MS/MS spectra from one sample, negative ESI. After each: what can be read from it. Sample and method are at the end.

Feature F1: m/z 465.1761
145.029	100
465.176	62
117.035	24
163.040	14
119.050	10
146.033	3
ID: Ion C23H29O10-, likely [M-H]- of C23H30O10; structure open. Class: Cinnamic acids and derivatives. CE 27.5.
Assigned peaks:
m/z 117.035 C8H5O-
m/z 119.050 C8H7O-
m/z 145.029 C9H5O2-
m/z 163.040 C9H7O3-
m/z 465.176 precursor

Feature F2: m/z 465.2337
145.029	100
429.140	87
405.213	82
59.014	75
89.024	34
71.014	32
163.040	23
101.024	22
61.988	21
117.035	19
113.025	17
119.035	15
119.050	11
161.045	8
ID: Ion formula probably C21H37O11-. CE 27.5.
Assigned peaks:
m/z 59.014 C2H3O2-
m/z 71.014 C3H3O2-
m/z 89.024 C3H5O3-
m/z 101.024 C4H5O3-
m/z 113.025 C5H5O3-
m/z 117.035 C8H5O-
m/z 119.035 C4H7O4-
m/z 119.050 C8H7O-
m/z 145.029 C9H5O2-
m/z 161.045 C6H9O5-
m/z 163.040 C9H7O3-
m/z 405.213 C19H33O9- (loss of C2H4O2)

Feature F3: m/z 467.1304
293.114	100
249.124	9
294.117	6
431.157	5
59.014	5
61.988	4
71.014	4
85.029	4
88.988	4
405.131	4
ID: Ion formula probably C20H23N2O11-. CE 27.5.
Assigned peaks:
m/z 59.014 C2H3O2-
m/z 71.014 C3H3O2-
m/z 249.124 C13H17N2O3-
m/z 293.114 C14H17N2O5-

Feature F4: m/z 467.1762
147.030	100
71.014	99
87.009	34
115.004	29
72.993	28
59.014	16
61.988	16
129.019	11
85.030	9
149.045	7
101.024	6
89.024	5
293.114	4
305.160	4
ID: Ion formula probably C19H31O13-. CE 27.5.
Assigned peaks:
m/z 59.014 C2H3O2-
m/z 71.014 C3H3O2-
m/z 72.993 C2HO3-
m/z 85.030 C4H5O2-
m/z 87.009 C3H3O3-
m/z 89.024 C3H5O3-
m/z 101.024 C4H5O3-
m/z 115.004 C4H3O4-
m/z 129.019 C5H5O4-
m/z 147.030 C5H7O5-
m/z 149.045 C5H9O5-

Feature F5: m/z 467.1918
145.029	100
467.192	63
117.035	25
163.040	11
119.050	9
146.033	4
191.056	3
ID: Ion C23H31O10-, likely [M-H]- of C23H32O10; structure open. CE 27.5.
Assigned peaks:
m/z 117.035 C8H5O-
m/z 119.050 C8H7O-
m/z 145.029 C9H5O2-
m/z 163.040 C9H7O3-
m/z 467.192 precursor

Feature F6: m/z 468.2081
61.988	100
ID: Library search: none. Formula candidates: C19H34NO12-, score 0.72. CE 27.5.

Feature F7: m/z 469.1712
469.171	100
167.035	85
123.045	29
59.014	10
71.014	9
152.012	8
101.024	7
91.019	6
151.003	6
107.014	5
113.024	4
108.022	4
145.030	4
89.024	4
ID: [M-H]- of C22H30O11; probably COc1cc(C(=O)OCC2OC(OCCC3(O)CCC(=O)CC3)C(O)C(O)C2O)ccc1O or a near isomer. Class: Tannins. CE 27.5.
Chance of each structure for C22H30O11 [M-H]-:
COc1cc(C(=O)OCC2OC(OCCC3(O)CCC(=O)CC3)C(O)C(O)C2O)ccc1O: 0.72
other: 0.28
Assigned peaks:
m/z 59.014 C2H3O2-
m/z 71.014 C3H3O2-
m/z 89.024 C3H5O3-
m/z 101.024 C4H5O3-
m/z 113.024 C5H5O3-
m/z 123.045 C7H7O2-
m/z 145.030 C9H5O2-
m/z 167.035 C8H7O4-
m/z 469.171 precursor

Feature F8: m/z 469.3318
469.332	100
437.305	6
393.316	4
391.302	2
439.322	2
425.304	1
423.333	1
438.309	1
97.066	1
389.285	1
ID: The ion is C30H45O4-. CE 27.5.

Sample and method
Source given for the study: Forsythia viridissima
Instrument: Q Exactive
Dataset: Reference metabolome of Forsythia viridissima, several tissues, redundant spectra removed
